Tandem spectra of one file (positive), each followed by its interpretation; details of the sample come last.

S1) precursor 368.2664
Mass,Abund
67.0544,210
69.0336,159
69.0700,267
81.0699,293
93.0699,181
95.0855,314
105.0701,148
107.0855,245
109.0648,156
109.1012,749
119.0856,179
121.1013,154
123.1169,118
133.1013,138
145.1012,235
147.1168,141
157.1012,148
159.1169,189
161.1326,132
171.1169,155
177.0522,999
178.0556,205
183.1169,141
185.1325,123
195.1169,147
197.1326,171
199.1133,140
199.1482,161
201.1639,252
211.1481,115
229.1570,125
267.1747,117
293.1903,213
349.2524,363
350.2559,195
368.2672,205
Tentative composition C25H35O2+. What was isolated is the M+1 isotope of that ion. tR 453 s.

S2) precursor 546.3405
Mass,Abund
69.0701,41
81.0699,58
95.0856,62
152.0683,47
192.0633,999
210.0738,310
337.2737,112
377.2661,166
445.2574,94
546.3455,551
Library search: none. Formula candidates: C29H49NNaO7+ (score 0.40, explains 94%). Fragments with one fitting formula: 95.0856 C7H11+, 81.0699 C6H9+. tR 497 s.

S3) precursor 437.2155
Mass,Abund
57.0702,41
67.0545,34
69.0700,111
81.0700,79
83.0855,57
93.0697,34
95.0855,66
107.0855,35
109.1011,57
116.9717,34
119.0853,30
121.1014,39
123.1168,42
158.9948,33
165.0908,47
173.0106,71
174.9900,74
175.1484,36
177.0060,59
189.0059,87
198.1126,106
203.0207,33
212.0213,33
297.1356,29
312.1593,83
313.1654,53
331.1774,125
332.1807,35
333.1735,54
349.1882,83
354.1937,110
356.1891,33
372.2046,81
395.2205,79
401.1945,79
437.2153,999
Tentative composition C22H30N4NaO4+. tR 502 s.

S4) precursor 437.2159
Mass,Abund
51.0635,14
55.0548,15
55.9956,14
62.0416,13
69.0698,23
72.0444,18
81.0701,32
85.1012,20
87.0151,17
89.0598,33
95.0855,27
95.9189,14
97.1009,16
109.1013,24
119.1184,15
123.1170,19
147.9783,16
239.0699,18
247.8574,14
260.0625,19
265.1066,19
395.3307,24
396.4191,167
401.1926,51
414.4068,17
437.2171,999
Ion formula C22H30N4NaO4+; adduct and structure open. This ion alone may not settle the call. tR 668 s.

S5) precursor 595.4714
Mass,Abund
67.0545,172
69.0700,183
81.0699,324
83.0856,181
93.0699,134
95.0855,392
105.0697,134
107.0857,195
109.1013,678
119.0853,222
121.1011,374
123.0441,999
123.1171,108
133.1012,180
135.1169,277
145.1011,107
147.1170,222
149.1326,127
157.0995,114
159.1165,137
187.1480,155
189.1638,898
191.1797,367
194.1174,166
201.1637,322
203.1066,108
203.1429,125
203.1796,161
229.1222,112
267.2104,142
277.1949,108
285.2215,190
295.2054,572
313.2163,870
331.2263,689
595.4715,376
Peaks explained: 313.2163 C21H29O2+, 189.1638 C14H21+, 123.0441 C7H7O2+. Tentative composition C39H63O4+. tR 669 s.

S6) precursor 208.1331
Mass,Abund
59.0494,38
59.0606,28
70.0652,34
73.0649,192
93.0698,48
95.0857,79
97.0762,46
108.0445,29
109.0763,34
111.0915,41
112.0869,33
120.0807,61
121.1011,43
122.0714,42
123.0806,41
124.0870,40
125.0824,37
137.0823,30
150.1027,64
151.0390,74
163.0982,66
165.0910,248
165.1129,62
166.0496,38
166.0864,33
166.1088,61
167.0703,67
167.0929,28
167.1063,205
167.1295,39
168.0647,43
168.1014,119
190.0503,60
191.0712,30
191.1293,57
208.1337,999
Assigned ions: 167.1063 C10H15O2+, 165.0910 C10H13O2+. Tentative composition C12H18NO2+. tR 709 s.

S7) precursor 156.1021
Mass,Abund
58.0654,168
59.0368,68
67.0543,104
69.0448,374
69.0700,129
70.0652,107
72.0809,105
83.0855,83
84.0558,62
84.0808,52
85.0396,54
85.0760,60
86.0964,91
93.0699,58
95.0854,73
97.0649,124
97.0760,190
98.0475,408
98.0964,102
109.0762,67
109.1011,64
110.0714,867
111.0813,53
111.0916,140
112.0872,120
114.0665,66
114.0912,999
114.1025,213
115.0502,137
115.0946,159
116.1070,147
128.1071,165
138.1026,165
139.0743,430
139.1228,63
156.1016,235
Fragments: 128.1071 C7H14NO+, 114.0912 C6H12NO+, 97.0649 C6H9O+, 70.0652 C4H8N+, 69.0700 C5H9+, 58.0654 C3H8N+. Ion C8H14NO2+, likely [M+H]+ of C8H13NO2; structure open. tR 712 s.

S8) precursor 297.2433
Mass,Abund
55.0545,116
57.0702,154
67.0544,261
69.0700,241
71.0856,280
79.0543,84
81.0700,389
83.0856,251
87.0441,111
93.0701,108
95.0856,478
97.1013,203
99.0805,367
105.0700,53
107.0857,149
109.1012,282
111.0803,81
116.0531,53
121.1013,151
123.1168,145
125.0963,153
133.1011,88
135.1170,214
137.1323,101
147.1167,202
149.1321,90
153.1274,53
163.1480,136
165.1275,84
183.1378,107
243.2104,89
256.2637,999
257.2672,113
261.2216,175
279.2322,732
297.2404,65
Fragments: 279.2322 C18H31O2+, 109.1012 C8H13+, 99.0805 C6H11O+, 95.0856 C7H11+, 81.0700 C6H9+, 71.0856 C5H11+. Ion formula C18H33O3+; adduct and structure open. tR 717 s.

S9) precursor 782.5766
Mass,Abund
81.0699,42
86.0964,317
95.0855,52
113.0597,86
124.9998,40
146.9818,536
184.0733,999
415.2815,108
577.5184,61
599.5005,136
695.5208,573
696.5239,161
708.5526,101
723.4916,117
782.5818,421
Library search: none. No formula scored well. Fragments with one fitting formula: 113.0597 C6H9O2+, 95.0855 C7H11+, 86.0964 C5H12N+. tR 724 s.

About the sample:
Sample origin: Alternaria
Mass spectrometer: Q Exactive
Extract: ethyl acetate
Time: 3 weeks
Material: fungal culture extract
Method: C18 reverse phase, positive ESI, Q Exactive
Study: Chemical and Genetic Fungal Diversity
MassIVE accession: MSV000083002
